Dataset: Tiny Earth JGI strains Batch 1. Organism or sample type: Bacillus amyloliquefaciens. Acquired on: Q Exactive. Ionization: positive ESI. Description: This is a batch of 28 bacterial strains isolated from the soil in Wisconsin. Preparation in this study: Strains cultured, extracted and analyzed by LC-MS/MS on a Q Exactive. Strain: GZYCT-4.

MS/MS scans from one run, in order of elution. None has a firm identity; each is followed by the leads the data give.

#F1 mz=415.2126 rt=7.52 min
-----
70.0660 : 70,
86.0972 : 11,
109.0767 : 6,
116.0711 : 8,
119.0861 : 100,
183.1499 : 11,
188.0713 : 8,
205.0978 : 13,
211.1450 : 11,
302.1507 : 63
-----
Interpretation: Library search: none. Formula: undetermined. Low-mass fragments fit 119.0861 C9H11+, 116.0711 C5H10NO2+, 109.0767 C6H9N2+, 86.0972 C5H12N+.

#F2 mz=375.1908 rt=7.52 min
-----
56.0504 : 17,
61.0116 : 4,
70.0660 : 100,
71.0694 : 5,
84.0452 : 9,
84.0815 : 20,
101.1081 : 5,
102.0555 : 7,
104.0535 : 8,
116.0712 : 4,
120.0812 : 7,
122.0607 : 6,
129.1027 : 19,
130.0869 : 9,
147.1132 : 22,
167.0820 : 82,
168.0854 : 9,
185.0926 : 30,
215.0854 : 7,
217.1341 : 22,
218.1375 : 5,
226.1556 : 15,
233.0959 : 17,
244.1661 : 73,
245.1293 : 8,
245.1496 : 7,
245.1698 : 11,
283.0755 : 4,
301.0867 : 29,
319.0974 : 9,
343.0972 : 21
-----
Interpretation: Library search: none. Formula: undetermined. Low-mass fragments fit 167.0820 C8H11N2O2+, 147.1132 C6H15N2O2+, 130.0869 C6H12NO2+, 129.1027 C6H13N2O+, 122.0607 C7H8NO+, 120.0812 C8H10N+, 102.0555 C4H8NO2+, 101.1081 C5H13N2+, 84.0815 C5H10N+, 84.0452 C4H6NO+. Commonly read as 84.0815 (lysine or pipecolate immonium), though other structures fit.

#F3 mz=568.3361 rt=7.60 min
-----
70.0660 : 100 <C4H8N+>,
86.0973 : 20 <C5H12N+>,
126.0554 : 7 <C6H8NO2+>,
183.1499 : 26 <C10H19N2O+>,
198.1496 : 7 <C11H20NO2+>,
211.1445 : 26 <C11H19N2O2+>,
226.1444 : 19 <C12H20NO3+>,
229.1551 : 38 <C11H21N2O3+>,
261.1457 : 4 <C11H21N2O5+>,
358.1984 : 14 <C16H28N3O6+>,
455.2517 : 42 <C21H35N4O7+>,
568.3383 : 8 <C27H46N5O8+ (precursor)>
-----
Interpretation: Tentatively CCC(C)C(NC(=O)C1CCCN1C(=O)C(NC(=O)C1CCCN1C(=O)C(N)CCC(=O)O)C(C)CC)C(=O)O or a related isomer (C27H45N5O8, [M+H]+).

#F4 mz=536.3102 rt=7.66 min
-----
70.0661 : 16 <C4H8N+>,
84.0815 : 23 <C5H10N+>,
98.0972 : 24 <C6H12N+>,
167.1548 : 87 <C10H19N2+>,
195.1498 : 54 <C11H19N2O+>,
223.1447 : 100 <C12H19N2O2+>,
229.1190 : 37 <C10H17N2O4+>,
320.1972 : 10 <C17H26N3O3+>,
326.1719 : 94 <C15H24N3O5+>,
536.3090 : 19 <C26H42N5O7+ (precursor)>
-----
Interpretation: Tentative composition C26H42N5O7+.

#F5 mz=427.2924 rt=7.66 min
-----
70.0660 : 100 <C4H8N+>,
71.0694 : 5,
72.0816 : 14 <C4H10N+>,
86.0971 : 10 <C5H12N+>,
127.0871 : 11 <C6H11N2O+>,
128.1075 : 21 <C7H14NO+>,
136.0762 : 5 <C8H10NO+>,
139.1233 : 16 <C8H15N2+>,
155.0819 : 13 <C7H11N2O2+>,
167.1183 : 12 <C9H15N2O+>,
169.1341 : 29 <C9H17N2O+>,
183.1497 : 4 <C10H19N2O+>,
185.1291 : 9 <C9H17N2O2+>,
195.1134 : 36 <C10H15N2O2+>,
197.1290 : 28 <C10H17N2O2+>,
213.1240 : 13 <C10H17N2O3+>,
215.1396 : 56 <C10H19N2O3+>,
231.1705 : 5 <C11H23N2O3+>,
263.1397 : 9,
264.1433 : 12,
272.1611 : 16 <C12H22N3O4+>,
296.1970 : 6,
314.1711 : 4,
328.2236 : 13 <C16H30N3O4+ (C5H9NO lost)>,
409.2457 : 5,
427.2927 : 11 <C21H39N4O5+ (precursor)>
-----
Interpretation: Likely formula C21H38N4O5 ([M+H]+, ion C21H39N4O5+). This scan alone may not settle the call.

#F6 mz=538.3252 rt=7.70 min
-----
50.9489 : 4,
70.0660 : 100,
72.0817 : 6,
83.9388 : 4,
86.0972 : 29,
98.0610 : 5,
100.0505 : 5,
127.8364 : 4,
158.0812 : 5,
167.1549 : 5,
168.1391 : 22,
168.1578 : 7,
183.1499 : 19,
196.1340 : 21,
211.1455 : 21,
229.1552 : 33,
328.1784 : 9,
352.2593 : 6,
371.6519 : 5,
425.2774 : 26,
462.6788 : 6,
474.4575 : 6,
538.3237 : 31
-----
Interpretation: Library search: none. Formula: undetermined. Low-mass fragments fit 168.1391 C10H18NO+, 86.0972 C5H12N+. Commonly read as 86.0972 (leucine or isoleucine immonium), though other structures fit.

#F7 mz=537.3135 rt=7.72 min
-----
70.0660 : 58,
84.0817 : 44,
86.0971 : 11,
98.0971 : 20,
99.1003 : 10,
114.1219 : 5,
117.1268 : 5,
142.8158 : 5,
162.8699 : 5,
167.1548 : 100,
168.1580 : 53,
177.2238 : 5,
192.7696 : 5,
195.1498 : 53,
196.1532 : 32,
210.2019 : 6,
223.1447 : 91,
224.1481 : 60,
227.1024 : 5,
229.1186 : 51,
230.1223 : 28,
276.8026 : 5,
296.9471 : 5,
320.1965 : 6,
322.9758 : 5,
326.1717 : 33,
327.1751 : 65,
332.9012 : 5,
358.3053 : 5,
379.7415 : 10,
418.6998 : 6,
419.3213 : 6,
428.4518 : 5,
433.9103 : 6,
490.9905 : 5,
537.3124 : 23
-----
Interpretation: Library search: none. Formula: undetermined. Low-mass fragments fit 167.1548 C10H19N2+, 98.0971 C6H12N+, 86.0971 C5H12N+.

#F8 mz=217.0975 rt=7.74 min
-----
70.0660 : 30 <C4H8N+>,
72.0453 : 31 <C3H6NO+>,
83.0499 : 4 <C5H7O+>,
85.0656 : 17 <C5H9O+>,
86.0689 : 10,
100.0400 : 100 <C4H6NO2+>,
101.0601 : 5 <C5H9O2+>,
102.0921 : 5,
111.0446 : 16 <C6H7O2+>,
118.0657 : 36 <C8H8N+ (C4H5NO2 lost)>,
120.0816 : 9 <C8H10N+ (C4H3NO2 lost)>,
130.0656 : 20 <C9H8N+ indolylmethyl (quinolinium)>,
144.0812 : 5 <C10H10N+ (C2H3NO2 lost)>,
155.0707 : 29,
157.0764 : 27 <C10H9N2+ (C2H4O2 lost)>,
158.0605 : 32 <C10H8NO+ (C2H5NO lost)>,
171.0922 : 6 <C11H11N2+ (CH2O2 lost)>,
172.1127 : 23,
173.0814 : 18,
175.0872 : 72 <C10H11N2O+ (C2H2O lost)>,
199.0873 : 9 <C12H11N2O+ (H2O lost)>,
217.0977 : 10 <C12H13N2O2+ (precursor)>
-----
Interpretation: Likely N-Acetyl-beta-oxotryptamine, CC(=O)NCC(=O)c1c[nH]c2ccccc12 (C12H12N2O2, [M+H]+). Likely class: Indoles and derivatives.
Chance of each structure for C12H12N2O2 [M+H]+: N-Acetyl-beta-oxotryptamine, CC(=O)NCC(=O)c1c[nH]c2ccccc12: 0.73; none of these: 0.27
